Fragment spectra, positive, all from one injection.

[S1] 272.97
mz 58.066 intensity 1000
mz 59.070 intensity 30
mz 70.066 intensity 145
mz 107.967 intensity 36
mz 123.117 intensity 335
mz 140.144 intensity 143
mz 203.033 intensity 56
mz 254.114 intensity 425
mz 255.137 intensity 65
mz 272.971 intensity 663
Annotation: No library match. No formula scored well. Small ions: 70.066 C4H8N+. Retention 269 s.

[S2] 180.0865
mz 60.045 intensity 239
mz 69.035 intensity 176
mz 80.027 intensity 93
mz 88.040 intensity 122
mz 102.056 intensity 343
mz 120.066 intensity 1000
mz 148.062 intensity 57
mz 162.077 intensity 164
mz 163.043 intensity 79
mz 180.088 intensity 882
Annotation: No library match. No formula scored well. Small ions: 120.066 C4H10NO3+, 102.056 C4H8NO2+, 88.040 C3H6NO2+. Retention 271 s.

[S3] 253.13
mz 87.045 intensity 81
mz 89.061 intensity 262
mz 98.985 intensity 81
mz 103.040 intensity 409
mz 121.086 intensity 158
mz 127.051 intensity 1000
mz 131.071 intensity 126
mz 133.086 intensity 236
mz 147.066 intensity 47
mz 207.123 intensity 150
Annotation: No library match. No formula scored well. Small ions: 133.086 C6H13O3+, 131.071 C6H11O3+, 127.051 C5H7N2O2+, 121.086 C5H13O3+, 103.040 C4H7O3+, 89.061 C4H9O2+, 87.045 C4H7O2+. Often a marker: 133.086 (polyethylene glycol unit), 89.061 (polyethylene glycol unit); isomers are possible. Retention 272 s.

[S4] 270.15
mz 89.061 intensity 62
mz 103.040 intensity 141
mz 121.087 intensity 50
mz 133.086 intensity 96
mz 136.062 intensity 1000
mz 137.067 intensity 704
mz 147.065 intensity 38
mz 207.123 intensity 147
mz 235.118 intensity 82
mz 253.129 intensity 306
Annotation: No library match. No formula scored well. Small ions: 136.062 C5H6N5+, 133.086 C6H13O3+, 89.061 C4H9O2+. Often a marker: 136.062 (protonated adenine); isomers are possible. Retention 272 s.

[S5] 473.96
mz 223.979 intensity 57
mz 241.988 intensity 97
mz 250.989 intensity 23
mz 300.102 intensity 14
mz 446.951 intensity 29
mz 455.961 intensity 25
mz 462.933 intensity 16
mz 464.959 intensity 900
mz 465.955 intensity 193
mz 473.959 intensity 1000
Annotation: Reads as inorganic or metal-containing ion. Retention 273 s.

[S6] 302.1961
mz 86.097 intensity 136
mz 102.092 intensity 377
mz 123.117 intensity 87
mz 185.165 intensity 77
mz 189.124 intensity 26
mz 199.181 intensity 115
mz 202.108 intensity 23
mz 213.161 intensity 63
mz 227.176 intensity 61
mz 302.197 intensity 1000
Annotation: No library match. No formula scored well. Small ions: 123.117 C9H15+, 102.092 C5H12NO+, 86.097 C5H12N+. Often a marker: 86.097 (leucine or isoleucine immonium); isomers are possible. Retention 275 s.

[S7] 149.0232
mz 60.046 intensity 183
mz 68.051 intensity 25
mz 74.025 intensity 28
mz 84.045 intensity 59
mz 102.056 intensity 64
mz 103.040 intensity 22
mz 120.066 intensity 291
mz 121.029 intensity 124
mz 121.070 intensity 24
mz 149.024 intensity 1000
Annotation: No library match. No formula scored well. Small ions: 102.056 C4H8NO2+, 84.045 C4H6NO+, 74.025 C2H4NO2+. Often a marker: 84.045 (glutamate or glutamine fragment); isomers are possible. Retention 276 s.

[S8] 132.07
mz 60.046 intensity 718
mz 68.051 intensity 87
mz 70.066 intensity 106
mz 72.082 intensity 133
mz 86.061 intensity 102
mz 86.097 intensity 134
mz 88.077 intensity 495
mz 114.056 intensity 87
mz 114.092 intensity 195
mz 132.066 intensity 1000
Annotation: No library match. No formula scored well. Retention 277 s.

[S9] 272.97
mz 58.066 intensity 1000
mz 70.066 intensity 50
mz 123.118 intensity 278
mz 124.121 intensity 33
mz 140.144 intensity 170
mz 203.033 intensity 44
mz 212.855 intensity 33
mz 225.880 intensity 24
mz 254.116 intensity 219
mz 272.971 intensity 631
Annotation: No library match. No formula scored well. Small ions: 70.066 C4H8N+. Retention 279 s.

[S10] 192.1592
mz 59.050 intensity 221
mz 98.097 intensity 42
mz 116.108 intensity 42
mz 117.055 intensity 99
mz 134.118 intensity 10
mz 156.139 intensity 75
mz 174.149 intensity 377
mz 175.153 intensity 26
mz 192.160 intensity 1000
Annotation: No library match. No formula scored well. Small ions: 116.108 C6H14NO+. Retention 280 s.

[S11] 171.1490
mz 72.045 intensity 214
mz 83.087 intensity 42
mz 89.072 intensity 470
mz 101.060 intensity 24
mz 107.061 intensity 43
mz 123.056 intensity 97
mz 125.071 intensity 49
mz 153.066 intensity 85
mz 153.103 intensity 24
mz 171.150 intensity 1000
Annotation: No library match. No formula scored well. Small ions: 89.072 C3H9N2O+, 72.045 C3H6NO+. Retention 283 s.

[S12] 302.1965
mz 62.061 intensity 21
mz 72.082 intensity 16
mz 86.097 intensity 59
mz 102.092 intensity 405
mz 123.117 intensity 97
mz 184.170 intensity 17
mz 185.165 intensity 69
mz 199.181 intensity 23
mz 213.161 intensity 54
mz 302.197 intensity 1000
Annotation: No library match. No formula scored well. Small ions: 123.117 C9H15+, 102.092 C5H12NO+, 86.097 C5H12N+. Retention 285 s.

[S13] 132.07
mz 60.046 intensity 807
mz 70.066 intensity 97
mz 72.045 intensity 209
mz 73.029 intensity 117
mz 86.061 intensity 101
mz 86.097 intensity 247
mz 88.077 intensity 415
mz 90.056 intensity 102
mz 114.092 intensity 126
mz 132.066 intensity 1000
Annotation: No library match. No formula scored well. Retention 288 s.

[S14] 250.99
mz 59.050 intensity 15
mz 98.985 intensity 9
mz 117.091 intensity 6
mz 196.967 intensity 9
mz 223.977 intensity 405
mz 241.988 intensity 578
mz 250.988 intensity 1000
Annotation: Reads as inorganic or metal-containing ion. Retention 289 s.

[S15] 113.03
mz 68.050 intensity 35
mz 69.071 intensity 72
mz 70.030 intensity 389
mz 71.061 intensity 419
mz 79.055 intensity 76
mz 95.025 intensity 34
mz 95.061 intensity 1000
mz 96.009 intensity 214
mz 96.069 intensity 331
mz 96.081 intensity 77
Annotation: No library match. No formula scored well. Retention 289 s.

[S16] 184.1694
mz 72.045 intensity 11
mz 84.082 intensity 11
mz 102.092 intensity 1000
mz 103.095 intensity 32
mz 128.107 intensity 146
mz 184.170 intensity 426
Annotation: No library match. No formula scored well. Small ions: 128.107 C7H14NO+, 102.092 C5H12NO+. Retention 290 s.

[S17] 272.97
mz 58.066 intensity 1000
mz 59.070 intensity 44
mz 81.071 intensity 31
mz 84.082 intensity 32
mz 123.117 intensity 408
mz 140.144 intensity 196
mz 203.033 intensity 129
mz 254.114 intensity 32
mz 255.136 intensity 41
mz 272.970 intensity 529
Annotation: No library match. No formula scored well. Retention 290 s.

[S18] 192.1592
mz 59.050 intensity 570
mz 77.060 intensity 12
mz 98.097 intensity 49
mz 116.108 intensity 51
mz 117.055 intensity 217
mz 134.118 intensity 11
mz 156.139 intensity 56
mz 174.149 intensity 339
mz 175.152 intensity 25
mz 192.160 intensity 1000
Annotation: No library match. No formula scored well. Small ions: 116.108 C6H14NO+. Retention 290 s.

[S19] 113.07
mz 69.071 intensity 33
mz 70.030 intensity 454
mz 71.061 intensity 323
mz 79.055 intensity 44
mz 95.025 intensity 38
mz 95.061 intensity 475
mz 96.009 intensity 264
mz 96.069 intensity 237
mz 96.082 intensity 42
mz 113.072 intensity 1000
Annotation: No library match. No formula scored well. Small ions: 95.061 C5H7N2+, 71.061 C3H7N2+, 70.030 C3H4NO+, 69.071 C5H9+. Retention 294 s.

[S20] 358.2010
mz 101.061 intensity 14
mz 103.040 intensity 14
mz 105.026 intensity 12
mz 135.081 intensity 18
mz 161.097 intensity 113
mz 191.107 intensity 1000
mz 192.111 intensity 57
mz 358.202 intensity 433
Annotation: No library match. No formula scored well. Retention 295 s.

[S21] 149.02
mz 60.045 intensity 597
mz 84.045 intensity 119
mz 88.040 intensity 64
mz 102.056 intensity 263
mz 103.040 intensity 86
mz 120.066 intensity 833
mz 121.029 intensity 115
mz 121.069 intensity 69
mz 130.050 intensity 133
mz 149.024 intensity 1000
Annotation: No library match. No formula scored well. Retention 296 s.

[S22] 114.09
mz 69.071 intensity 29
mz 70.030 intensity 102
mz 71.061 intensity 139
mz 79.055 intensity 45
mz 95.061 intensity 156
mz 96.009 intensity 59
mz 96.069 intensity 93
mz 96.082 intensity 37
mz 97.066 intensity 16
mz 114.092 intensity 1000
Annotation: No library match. No formula scored well. Small ions: 71.061 C3H7N2+. Retention 299 s.

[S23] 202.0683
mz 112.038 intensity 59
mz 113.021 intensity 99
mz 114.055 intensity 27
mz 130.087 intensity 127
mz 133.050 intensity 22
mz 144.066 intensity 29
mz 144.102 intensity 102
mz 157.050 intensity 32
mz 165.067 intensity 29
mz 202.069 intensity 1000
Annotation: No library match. No formula scored well. Retention 299 s.

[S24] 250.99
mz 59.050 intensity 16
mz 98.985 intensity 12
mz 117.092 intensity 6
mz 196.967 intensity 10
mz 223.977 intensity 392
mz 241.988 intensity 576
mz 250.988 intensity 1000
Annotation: Reads as inorganic or metal-containing ion. Retention 300 s.

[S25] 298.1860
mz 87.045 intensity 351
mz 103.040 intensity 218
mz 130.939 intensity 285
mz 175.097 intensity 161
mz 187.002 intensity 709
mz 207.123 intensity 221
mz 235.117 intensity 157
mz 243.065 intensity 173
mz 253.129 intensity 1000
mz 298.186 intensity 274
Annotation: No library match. No formula scored well. Small ions: 87.045 C4H7O2+. Retention 305 s.

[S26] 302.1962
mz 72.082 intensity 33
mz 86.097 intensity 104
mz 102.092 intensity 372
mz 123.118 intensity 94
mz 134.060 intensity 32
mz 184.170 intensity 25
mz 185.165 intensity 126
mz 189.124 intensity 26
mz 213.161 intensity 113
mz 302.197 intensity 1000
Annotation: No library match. No formula scored well. Small ions: 123.118 C9H15+, 102.092 C5H12NO+, 86.097 C5H12N+. Often a marker: 86.097 (leucine or isoleucine immonium); isomers are possible. Retention 306 s.

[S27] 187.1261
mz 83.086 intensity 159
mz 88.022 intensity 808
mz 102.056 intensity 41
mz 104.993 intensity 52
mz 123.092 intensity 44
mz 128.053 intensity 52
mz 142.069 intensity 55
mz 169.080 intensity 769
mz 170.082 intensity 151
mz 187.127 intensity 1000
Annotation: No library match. No formula scored well. Small ions: 83.086 C6H11+. Retention 308 s.

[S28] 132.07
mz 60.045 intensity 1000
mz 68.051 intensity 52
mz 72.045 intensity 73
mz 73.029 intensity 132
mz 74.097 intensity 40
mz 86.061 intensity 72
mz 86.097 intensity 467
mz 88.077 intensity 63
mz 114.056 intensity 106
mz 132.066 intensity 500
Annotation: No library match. No formula scored well. Retention 308 s.

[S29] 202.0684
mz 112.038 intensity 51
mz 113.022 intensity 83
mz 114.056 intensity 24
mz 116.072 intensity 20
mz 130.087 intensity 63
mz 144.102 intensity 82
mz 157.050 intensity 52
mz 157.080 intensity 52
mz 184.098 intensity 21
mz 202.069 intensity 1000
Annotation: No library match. No formula scored well. Small ions: 130.087 C6H12NO2+, 116.072 C5H10NO2+. Retention 309 s.

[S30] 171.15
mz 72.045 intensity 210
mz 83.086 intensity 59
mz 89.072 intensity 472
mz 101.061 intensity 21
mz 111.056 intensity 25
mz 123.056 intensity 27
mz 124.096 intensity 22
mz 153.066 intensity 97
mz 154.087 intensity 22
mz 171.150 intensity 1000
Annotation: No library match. No formula scored well. Small ions: 89.072 C3H9N2O+, 83.086 C6H11+, 72.045 C3H6NO+. Retention 315 s.

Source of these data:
Source: Avena barbata
MS platform: Q Exactive
Preparation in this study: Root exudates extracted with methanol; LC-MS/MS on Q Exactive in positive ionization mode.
Material: root exudate
Method: positive mode, MS/MS, Q Exactive
Setting: hydroponic culture
Extract: methanol
Time: 3 weeks
Title: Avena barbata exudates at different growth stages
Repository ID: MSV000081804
